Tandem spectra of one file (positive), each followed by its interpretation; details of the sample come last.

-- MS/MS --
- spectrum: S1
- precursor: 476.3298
    (187.0891,0.02)
    (195.1161,0.02)
    (227.0202,0.01)
    (229.1107,0.02)
    (235.0545,0.16)
    (253.0674,0.01)
    (291.0729,0.02)
    (291.1139,0.54) C16H20O3P+ (C12H27N lost)
    (292.1214,0.07)
    (309.1404,0.02)
    (339.3038,0.02)
    (343.3295,0.01)
    (347.1759,1.00) C20H28O3P+ (C8H19N lost)
    (348.1799,0.13)
    (349.1762,0.01)
    (350.1899,0.02)
    (353.7748,0.01)
    (369.0963,0.02)
    (383.3426,0.01)
    (393.3477,0.02)
    (403.2412,0.09) C24H36O3P+ (C4H11N lost)
    (404.2336,0.01)
    (457.0822,0.01)
    (474.3561,0.01)
    (474.3958,0.01)
Tentatively bis(2,4-ditert-butylphenyl) hydrogen phosphite, CC(C)(C)c1ccc(OP(O)Oc2ccc(C(C)(C)C)cc2C(C)(C)C)c(C(C)(C)C)c1 (C28H43O3P, [M+NH4]+). Likely class: Benzene and substituted derivatives. (p = 0.56). Retention time: 566 s.
Ranked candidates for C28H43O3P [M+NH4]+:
- bis(2,4-ditert-butylphenyl) hydrogen phosphite, CC(C)(C)c1ccc(OP(O)Oc2ccc(C(C)(C)C)cc2C(C)(C)C)c(C(C)(C)C)c1, p=0.56
- something else, p=0.44

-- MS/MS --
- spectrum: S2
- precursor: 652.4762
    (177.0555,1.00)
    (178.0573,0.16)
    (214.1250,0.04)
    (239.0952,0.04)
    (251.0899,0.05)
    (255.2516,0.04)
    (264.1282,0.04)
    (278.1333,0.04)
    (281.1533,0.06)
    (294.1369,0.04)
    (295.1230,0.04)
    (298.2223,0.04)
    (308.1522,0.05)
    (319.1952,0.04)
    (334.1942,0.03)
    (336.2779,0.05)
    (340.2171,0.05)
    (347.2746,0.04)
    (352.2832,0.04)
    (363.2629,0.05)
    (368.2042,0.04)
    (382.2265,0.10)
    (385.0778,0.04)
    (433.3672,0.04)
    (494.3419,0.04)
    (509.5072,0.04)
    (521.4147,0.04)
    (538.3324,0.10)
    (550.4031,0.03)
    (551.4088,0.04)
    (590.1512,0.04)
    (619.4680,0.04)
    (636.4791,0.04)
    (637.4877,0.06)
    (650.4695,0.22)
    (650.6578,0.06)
Best ion formula, uncertain: C37H66NO8+. This scan alone may not settle the call. Retention time: 569 s.

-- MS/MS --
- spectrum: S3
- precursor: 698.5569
    (196.0865,0.03)
    (211.0778,0.03)
    (221.0829,0.03)
    (225.0411,0.05)
    (231.1760,0.03)
    (239.0947,0.03)
    (249.0764,0.04)
    (250.2547,0.11)
    (254.1301,0.04)
    (256.2590,0.03)
    (262.2522,1.00) C18H32N+
    (263.2563,0.08)
    (264.1110,0.03)
    (264.2715,0.04)
    (267.0875,0.04)
    (271.2346,0.03)
    (280.2656,0.16)
    (281.2676,0.04)
    (299.0616,0.03)
    (304.0927,0.03)
    (355.0691,0.05)
    (359.0262,0.03)
    (395.2260,0.03)
    (423.3182,0.04)
    (470.3678,0.03)
    (500.4817,0.04)
    (502.4946,0.03)
    (518.5192,0.03)
    (559.4753,0.04)
    (575.5013,0.03)
    (576.5049,0.03)
    (598.4847,0.03)
    (600.4998,0.04)
    (680.5734,0.03)
    (695.4734,0.03)
    (696.6158,0.03)
Ion C40H76NO8+, likely [M+H]+ of C40H75NO8; structure open. Likely class: Sphingolipids. (p = 0.97). Retention time: 584 s.

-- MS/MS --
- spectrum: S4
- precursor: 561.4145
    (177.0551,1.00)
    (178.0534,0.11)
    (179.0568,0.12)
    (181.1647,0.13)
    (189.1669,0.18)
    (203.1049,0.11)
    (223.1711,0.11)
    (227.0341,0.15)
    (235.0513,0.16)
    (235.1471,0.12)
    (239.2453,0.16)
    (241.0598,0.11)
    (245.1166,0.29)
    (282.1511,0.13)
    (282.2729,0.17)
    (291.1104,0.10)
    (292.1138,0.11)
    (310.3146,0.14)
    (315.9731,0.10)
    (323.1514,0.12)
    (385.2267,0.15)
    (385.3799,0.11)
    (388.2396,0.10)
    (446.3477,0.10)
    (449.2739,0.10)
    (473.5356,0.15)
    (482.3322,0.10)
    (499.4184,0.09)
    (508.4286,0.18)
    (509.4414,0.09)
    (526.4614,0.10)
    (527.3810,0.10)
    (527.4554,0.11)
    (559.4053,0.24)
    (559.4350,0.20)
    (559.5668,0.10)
The ion is C34H57O6+. Much of the strong signal is not assigned to this ion. Retention time: 584 s.

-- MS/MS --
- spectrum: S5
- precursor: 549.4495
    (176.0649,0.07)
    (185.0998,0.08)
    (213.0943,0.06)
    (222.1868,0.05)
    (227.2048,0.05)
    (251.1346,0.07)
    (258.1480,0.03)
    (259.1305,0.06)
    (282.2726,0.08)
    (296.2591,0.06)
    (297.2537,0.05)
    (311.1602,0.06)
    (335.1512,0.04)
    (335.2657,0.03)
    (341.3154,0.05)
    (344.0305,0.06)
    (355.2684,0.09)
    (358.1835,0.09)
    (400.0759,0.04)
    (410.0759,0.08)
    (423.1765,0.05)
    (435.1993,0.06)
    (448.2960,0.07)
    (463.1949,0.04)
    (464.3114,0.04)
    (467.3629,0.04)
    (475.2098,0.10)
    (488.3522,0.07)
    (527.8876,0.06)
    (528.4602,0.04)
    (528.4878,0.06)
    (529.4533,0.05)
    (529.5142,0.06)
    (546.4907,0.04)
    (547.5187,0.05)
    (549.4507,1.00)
Best ion formula, uncertain: C32H62NaO5+. Another ion of the same compound would help confirm this. Retention time: 577 s.

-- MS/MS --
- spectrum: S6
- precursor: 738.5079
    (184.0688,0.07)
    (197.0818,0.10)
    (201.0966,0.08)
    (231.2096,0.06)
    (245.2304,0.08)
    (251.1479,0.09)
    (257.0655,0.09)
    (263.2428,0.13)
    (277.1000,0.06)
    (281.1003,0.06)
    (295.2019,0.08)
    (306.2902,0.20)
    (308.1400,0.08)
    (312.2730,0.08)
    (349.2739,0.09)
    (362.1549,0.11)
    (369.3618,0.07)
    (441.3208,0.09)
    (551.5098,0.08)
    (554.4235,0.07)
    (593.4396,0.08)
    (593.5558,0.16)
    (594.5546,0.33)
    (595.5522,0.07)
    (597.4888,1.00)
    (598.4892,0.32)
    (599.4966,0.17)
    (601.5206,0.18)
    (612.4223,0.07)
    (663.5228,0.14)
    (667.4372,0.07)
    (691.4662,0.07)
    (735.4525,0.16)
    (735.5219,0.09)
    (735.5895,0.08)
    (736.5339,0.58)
Best ion formula, uncertain: C41H73NO8P+. Retention time: 579 s.

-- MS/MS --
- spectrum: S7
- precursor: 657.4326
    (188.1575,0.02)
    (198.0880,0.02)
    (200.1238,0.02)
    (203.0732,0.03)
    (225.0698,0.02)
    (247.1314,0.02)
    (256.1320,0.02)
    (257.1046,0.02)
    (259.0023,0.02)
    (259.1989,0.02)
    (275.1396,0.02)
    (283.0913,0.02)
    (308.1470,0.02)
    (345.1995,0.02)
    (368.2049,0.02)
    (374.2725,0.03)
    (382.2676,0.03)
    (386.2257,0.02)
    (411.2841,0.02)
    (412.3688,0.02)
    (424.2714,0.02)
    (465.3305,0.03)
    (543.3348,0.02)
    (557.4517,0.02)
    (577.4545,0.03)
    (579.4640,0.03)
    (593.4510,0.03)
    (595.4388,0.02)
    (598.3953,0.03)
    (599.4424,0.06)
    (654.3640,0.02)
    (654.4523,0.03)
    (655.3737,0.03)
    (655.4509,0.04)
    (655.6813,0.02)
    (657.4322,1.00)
Best ion formula, uncertain: C37H62NaO8+. Another ion of the same compound would help confirm this. Retention time: 565 s.

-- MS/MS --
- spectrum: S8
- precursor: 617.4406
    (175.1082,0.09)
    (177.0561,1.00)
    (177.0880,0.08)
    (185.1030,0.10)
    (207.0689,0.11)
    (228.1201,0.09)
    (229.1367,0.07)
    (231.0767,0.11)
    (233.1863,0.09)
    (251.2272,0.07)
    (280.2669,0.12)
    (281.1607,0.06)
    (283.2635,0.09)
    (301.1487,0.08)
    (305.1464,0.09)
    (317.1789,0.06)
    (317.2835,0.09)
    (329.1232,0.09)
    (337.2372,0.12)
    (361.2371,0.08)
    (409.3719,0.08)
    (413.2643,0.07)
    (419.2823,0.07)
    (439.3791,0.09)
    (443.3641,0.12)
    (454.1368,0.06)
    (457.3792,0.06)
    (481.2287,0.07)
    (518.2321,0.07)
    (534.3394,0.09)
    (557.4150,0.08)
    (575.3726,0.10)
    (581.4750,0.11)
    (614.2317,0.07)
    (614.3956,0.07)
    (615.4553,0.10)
Best ion formula, uncertain: C37H61O7+. Another ion of the same compound would help confirm this. Retention time: 564 s.

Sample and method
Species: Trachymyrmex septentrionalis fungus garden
Mass spectrometer: maXis
Study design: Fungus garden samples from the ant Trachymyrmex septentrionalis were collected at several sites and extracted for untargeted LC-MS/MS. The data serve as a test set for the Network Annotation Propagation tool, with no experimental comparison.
Method: C18 reversed phase, ESI, maXis Q-TOF
Material: fungus garden
Extract: dichloromethane/methanol
Project: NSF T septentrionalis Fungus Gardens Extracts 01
